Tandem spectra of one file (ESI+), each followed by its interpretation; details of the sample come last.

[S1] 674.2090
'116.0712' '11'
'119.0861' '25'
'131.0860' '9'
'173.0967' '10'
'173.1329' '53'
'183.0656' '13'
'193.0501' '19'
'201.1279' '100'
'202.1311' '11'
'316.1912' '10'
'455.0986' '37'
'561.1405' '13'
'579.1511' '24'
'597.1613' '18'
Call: By mass alone: 173.1329 C13H17+, 131.0860 C10H11+, 119.0861 C9H11+, 116.0712 C5H10NO2+. Retention time: 36.0 min.

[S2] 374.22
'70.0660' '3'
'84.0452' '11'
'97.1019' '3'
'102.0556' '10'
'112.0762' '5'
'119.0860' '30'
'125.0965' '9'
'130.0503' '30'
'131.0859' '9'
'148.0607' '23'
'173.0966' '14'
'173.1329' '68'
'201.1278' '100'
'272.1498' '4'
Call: By mass alone: 173.1329 C13H17+, 131.0859 C10H11+, 130.0503 C5H8NO3+, 125.0965 C8H13O+, 119.0860 C9H11+, 112.0762 C6H10NO+, 102.0556 C4H8NO2+, 84.0452 C4H6NO+. Retention time: 36.0 min.

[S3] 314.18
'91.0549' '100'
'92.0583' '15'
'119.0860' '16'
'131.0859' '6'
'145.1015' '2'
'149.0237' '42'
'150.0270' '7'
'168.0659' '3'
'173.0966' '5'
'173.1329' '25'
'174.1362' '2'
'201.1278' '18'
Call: By mass alone: 119.0860 C9H11+, 91.0549 C7H7+. Possible markers: 91.0549 (benzyl or tropylium). Retention time: 36.0 min.

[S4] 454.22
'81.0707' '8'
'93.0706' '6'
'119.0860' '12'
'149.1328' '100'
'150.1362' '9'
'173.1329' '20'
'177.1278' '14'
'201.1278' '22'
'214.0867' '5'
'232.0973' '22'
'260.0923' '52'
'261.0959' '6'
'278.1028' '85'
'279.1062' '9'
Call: By mass alone: 173.1329 C13H17+, 119.0860 C9H11+, 93.0706 C7H9+, 81.0707 C6H9+. Retention time: 36.0 min.

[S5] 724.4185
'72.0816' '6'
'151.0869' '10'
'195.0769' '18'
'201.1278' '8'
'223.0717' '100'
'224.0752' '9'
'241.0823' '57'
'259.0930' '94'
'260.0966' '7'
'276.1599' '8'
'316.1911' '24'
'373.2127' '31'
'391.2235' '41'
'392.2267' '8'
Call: By mass alone: 72.0816 C4H10N+. Retention time: 36.0 min.

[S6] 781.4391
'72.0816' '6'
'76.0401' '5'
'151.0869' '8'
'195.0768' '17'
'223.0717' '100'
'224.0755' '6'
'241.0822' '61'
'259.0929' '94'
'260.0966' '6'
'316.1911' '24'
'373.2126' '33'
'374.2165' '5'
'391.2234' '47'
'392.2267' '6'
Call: By mass alone: 76.0401 C2H6NO2+, 72.0816 C4H10N+. Retention time: 36.0 min.

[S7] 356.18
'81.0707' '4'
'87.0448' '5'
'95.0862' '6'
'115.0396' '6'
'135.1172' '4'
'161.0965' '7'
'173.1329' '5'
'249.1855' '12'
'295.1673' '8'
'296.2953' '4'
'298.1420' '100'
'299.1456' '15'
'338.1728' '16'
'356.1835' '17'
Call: By mass alone: 173.1329 C13H17+, 115.0396 C5H7O3+, 95.0862 C7H11+. Retention time: 36.0 min.

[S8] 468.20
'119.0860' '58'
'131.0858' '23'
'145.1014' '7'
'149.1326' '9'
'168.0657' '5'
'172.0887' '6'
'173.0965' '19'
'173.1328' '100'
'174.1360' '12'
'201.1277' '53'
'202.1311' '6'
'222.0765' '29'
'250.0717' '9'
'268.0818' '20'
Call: By mass alone: 173.1328 C13H17+, 145.1014 C11H13+, 131.0858 C10H11+, 119.0860 C9H11+. Retention time: 36.0 min.

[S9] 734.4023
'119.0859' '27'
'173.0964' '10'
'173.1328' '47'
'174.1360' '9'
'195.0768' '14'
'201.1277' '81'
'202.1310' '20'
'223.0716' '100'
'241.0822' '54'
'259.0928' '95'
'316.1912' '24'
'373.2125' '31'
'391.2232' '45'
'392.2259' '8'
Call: By mass alone: 173.1328 C13H17+, 119.0859 C9H11+. Retention time: 36.1 min.

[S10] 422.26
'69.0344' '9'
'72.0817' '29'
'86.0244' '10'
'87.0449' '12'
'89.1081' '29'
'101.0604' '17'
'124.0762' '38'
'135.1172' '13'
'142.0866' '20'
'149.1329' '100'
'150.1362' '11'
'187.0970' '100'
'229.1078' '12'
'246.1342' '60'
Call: By mass alone: 142.0866 C7H12NO2+, 124.0762 C7H10NO+, 101.0604 C5H9O2+, 89.1081 C4H13N2+, 87.0449 C4H7O2+, 86.0244 C3H4NO2+, 72.0817 C4H10N+, 69.0344 C4H5O+. Retention time: 36.1 min.

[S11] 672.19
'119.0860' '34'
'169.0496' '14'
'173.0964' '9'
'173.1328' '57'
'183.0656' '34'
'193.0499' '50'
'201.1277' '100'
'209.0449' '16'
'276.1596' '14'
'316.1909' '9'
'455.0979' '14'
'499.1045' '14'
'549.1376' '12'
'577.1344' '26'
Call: By mass alone: 173.1328 C13H17+, 119.0860 C9H11+. Retention time: 36.1 min.

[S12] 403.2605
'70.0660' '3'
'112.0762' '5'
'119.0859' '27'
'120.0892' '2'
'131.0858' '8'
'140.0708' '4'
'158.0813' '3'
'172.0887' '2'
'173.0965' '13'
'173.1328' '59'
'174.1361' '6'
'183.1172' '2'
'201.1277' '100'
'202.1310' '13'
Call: By mass alone: 173.1328 C13H17+, 131.0858 C10H11+, 119.0859 C9H11+, 112.0762 C6H10NO+. Retention time: 36.1 min.

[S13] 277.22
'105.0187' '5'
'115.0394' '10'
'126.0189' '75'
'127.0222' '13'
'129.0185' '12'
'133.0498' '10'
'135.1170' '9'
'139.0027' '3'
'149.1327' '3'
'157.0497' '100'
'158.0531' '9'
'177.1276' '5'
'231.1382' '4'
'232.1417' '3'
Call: Unknown. Retention time: 36.1 min.

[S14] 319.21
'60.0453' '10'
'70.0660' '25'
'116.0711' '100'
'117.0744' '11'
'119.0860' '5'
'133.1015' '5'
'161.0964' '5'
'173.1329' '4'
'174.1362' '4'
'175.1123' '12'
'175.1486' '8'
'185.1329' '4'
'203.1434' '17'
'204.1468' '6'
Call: By mass alone: 119.0860 C9H11+, 116.0711 C5H10NO2+, 70.0660 C4H8N+, 60.0453 C2H6NO+. Possible markers: 70.0660 (proline immonium). Retention time: 36.1 min.

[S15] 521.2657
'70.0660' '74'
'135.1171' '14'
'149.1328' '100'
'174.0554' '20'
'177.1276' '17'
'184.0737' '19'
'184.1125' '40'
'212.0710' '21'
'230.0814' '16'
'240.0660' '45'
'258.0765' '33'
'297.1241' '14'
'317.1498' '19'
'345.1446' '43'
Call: By mass alone: 70.0660 C4H8N+. Possible markers: 70.0660 (proline immonium). Retention time: 36.1 min.

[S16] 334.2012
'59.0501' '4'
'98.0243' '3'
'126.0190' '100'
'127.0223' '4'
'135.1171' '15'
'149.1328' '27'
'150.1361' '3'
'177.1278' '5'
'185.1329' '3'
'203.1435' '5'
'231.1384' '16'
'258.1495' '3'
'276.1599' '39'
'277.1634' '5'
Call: By mass alone: 126.0190 C5H4NO3+. Retention time: 36.1 min.

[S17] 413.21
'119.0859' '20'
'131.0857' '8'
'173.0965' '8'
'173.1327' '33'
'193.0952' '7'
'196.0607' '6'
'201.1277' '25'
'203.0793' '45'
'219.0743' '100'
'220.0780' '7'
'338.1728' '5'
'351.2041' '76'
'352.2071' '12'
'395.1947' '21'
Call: By mass alone: 173.1327 C13H17+, 131.0857 C10H11+, 119.0859 C9H11+. Retention time: 36.1 min.

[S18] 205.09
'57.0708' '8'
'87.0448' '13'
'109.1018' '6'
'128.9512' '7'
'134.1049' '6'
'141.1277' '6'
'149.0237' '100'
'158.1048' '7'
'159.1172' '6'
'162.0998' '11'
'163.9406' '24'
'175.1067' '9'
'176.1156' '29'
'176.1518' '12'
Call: By mass alone: 109.1018 C8H13+, 87.0448 C4H7O2+, 57.0708 C4H9+. Retention time: 36.1 min.

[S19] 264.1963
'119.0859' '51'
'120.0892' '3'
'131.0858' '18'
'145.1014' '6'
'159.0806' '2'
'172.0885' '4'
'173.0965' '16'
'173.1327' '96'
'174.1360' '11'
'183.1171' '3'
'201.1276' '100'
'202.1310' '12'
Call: By mass alone: 173.1327 C13H17+, 145.1014 C11H13+, 131.0858 C10H11+, 119.0859 C9H11+. Retention time: 36.1 min.

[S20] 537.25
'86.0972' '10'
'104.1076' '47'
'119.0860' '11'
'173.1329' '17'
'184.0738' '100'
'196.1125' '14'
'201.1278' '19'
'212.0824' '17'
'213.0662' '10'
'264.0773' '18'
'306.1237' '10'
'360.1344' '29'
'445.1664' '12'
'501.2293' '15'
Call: By mass alone: 173.1329 C13H17+, 119.0860 C9H11+, 104.1076 C5H14NO+, 86.0972 C5H12N+. Possible markers: 104.1076 (choline). Retention time: 36.1 min.

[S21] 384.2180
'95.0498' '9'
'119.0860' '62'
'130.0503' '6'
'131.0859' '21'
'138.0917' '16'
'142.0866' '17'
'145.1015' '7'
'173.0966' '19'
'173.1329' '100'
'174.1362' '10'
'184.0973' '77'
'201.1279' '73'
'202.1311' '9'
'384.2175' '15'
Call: By mass alone: 173.1329 C13H17+, 145.1015 C11H13+, 131.0859 C10H11+, 130.0503 C5H8NO3+, 119.0860 C9H11+, 95.0498 C6H7O+. Retention time: 36.1 min.

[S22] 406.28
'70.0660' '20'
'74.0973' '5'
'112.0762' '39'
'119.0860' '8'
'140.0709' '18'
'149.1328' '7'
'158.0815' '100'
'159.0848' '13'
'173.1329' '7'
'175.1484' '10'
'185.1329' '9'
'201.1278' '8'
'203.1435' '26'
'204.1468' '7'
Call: By mass alone: 173.1329 C13H17+, 119.0860 C9H11+, 112.0762 C6H10NO+, 74.0973 C4H12N+, 70.0660 C4H8N+. Possible markers: 70.0660 (proline immonium). Retention time: 36.1 min.

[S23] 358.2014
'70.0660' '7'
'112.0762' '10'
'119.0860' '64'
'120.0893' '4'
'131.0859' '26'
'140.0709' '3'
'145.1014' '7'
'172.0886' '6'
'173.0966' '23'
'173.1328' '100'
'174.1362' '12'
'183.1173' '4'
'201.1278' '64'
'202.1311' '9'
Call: By mass alone: 173.1328 C13H17+, 145.1014 C11H13+, 131.0859 C10H11+, 119.0860 C9H11+, 112.0762 C6H10NO+, 70.0660 C4H8N+. Retention time: 36.1 min.

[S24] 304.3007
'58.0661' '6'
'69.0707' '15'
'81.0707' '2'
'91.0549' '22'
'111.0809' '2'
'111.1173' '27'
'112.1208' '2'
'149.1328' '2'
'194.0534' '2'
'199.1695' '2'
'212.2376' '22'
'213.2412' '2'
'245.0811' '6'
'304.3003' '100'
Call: By mass alone: 111.1173 C8H15+, 91.0549 C7H7+, 81.0707 C6H9+, 69.0707 C5H9+, 58.0661 C3H8N+. Possible markers: 91.0549 (benzyl or tropylium). Retention time: 36.1 min.

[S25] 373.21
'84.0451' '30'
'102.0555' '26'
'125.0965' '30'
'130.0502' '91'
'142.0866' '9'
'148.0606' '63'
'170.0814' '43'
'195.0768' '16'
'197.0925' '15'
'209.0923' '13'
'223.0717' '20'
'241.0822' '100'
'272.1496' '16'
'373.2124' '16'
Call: By mass alone: 130.0502 C5H8NO3+, 125.0965 C8H13O+, 102.0555 C4H8NO2+, 84.0451 C4H6NO+. Possible markers: 84.0451 (glutamate or glutamine fragment). Retention time: 36.2 min.

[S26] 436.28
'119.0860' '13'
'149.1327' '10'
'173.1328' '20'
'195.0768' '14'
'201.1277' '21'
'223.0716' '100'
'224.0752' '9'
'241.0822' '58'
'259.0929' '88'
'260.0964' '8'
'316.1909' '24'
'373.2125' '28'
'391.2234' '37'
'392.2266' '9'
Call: By mass alone: 173.1328 C13H17+, 119.0860 C9H11+. Retention time: 36.2 min.

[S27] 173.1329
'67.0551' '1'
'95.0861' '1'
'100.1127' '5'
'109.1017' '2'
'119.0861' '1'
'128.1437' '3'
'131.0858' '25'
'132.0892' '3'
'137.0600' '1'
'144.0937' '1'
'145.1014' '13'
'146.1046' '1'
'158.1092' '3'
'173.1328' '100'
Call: By mass alone: 145.1014 C11H13+, 131.0858 C10H11+, 67.0551 C5H7+. Retention time: 36.2 min.

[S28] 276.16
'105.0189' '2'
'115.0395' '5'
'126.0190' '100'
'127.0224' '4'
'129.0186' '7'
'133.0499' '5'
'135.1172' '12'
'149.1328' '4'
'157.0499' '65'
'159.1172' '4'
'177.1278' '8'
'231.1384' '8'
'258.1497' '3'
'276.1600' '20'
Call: By mass alone: 126.0190 C5H4NO3+, 115.0395 C5H7O3+. Retention time: 36.2 min.

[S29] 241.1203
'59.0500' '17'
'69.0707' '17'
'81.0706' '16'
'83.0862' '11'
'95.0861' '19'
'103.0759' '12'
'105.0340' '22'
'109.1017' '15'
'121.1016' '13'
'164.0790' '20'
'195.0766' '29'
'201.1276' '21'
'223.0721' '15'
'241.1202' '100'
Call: By mass alone: 121.1016 C9H13+, 109.1017 C8H13+, 103.0759 C5H11O2+, 95.0861 C7H11+, 83.0862 C6H11+, 81.0706 C6H9+, 69.0707 C5H9+, 59.0500 C3H7O+. Retention time: 36.2 min.

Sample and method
Sample origin: Aspergillus aculeatus
Mass spectrometer: Q Exactive
Data set: FAC-MS A terreus
Accession: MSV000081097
